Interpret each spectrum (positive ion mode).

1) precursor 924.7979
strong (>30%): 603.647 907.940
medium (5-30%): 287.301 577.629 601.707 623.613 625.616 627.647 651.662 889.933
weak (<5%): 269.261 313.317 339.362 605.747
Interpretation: Ion formula probably C59H106NO6+. Elutes at 1662 s.

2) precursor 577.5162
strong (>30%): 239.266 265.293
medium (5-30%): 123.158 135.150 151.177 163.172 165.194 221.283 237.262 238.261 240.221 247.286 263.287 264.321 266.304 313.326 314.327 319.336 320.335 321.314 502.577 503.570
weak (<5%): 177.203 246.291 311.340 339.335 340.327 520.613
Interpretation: Ion formula probably C37H69O4+. This scan alone may not settle the call. Elutes at 1665 s.

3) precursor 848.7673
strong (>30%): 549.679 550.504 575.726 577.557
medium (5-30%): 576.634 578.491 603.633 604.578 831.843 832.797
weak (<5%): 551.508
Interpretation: Ion formula probably C53H102NO6+. Elutes at 1660 s.

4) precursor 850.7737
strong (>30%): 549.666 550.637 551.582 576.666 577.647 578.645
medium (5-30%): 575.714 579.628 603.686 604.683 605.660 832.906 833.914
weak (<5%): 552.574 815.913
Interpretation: Ion formula probably C53H102NO6+. What was isolated is the M+2 isotope of that ion. Elutes at 1663 s.

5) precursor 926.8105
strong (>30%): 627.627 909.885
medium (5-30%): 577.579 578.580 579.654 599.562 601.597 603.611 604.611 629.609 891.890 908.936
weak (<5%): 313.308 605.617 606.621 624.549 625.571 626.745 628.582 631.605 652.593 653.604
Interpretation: Ion formula probably C59H108NO6+. This scan alone may not settle the call. Elutes at 1670 s.

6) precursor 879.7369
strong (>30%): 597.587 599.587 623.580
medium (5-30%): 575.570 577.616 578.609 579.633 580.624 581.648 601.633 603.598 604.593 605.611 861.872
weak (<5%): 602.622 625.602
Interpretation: Composition C55H100NaO6+; not identified further. This scan alone may not settle the call. Elutes at 1668 s.

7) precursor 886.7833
strong (>30%): 589.576 599.574 [C41H75O2+] 869.871
medium (5-30%): 587.575 [C40H75O2+] 591.581 601.578 [C40H75NO2+•] 613.575 [C38H77O5+] 851.866 869.240
weak (<5%): 261.240 339.372 563.585 573.577 575.558 577.576 585.542 590.216 600.347 603.613 606.680 615.643 627.581 870.476
Interpretation: Ion formula probably C56H104NO6+. This scan alone may not settle the call. Elutes at 1661 s.

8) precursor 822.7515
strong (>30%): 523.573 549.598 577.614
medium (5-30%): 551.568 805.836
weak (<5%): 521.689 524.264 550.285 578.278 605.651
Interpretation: Ion formula probably C51H100NO6+. This scan alone may not settle the call. Elutes at 1662 s.

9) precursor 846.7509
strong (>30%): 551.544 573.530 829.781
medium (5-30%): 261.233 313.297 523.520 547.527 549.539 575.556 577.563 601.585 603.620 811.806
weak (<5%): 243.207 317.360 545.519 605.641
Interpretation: Composition C53H100NO6+; not identified further. This scan alone may not settle the call. Elutes at 1652 s.

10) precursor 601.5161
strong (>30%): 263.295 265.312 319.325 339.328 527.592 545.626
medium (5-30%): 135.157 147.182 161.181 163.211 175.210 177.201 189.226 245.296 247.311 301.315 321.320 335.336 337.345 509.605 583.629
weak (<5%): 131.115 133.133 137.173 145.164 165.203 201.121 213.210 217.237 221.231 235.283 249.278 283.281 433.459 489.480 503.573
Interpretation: Ion formula probably C39H69O4+. This scan alone may not settle the call. Elutes at 1666 s.

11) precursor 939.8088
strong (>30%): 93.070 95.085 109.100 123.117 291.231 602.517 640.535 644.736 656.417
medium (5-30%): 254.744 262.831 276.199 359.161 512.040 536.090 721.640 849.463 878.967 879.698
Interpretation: Ion formula probably C59H107N2O6+. This ion alone may not settle the call. Elutes at 1659 s.

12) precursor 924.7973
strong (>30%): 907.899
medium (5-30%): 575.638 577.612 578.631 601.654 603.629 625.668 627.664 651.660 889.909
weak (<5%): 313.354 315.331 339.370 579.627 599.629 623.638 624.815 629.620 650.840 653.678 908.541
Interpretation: Ion formula probably C59H106NO6+. Some main peaks are unassigned, so the spectrum may be mixed. Elutes at 1654 s.

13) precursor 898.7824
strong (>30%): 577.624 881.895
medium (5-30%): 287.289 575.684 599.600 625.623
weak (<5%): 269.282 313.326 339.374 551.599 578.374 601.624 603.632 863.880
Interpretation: Ion formula probably C57H104NO6+. Elutes at 1660 s.

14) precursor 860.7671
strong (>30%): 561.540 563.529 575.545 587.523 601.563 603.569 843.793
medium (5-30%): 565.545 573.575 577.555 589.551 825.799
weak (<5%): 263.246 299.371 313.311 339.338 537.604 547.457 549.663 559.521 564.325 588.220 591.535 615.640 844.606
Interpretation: Ion formula probably C54H102NO6+. Elutes at 1658 s.

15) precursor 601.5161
strong (>30%): 95.085 [C7H11+] 601.517 [C39H69O4+ precursor]
medium (5-30%): 93.069 [C7H9+] 97.101 [C7H13+] 107.085 [C8H11+] 109.101 [C8H13+] 111.116 [C8H15+] 121.101 [C9H13+] 123.116 [C9H15+] 133.101 [C10H13+] 135.117 [C10H15+] 137.132 [C10H17+] 147.117 [C11H15+] 149.132 [C11H17+] 151.148 [C11H19+] 161.132 [C12H17+] 163.148 [C12H19+] 175.148 [C13H19+] 245.226 [C18H29+] 247.241 [C18H31+] 263.236 [C18H31O+] 265.252 [C18H33O+] 545.492 [C36H65O3+ (C3H4O lost)]
weak (<5%): 91.054 [C7H7+] 97.064 [C6H9O+] 105.069 [C8H9+] 111.080 [C7H11O+] 119.085 [C9H11+] 125.096 [C8H13O+] 139.111 [C9H15O+] 153.127 [C10H17O+] 165.163 [C12H21+] 177.163 [C13H21+] 189.163 [C14H21+] 339.288 [C21H39O3+] 527.481 [C36H63O2+ (C3H6O2 lost)]
Interpretation: C39H69O4+; most likely C39H70O5 as [M+H-H2O]+. No structure assigned. Elutes at 1665 s.

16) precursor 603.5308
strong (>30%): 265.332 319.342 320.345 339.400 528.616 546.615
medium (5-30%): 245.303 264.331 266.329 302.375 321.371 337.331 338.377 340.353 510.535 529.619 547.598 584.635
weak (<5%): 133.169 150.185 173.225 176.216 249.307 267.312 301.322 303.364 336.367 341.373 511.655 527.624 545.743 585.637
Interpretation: Ion formula probably C39H71O4+. This scan alone may not settle the call. Elutes at 1667 s.

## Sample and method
Instrument: LTQ Velos ETD
Run type: pooled QC
Method: LC-MS/MS lipidomics positive mode
Dataset: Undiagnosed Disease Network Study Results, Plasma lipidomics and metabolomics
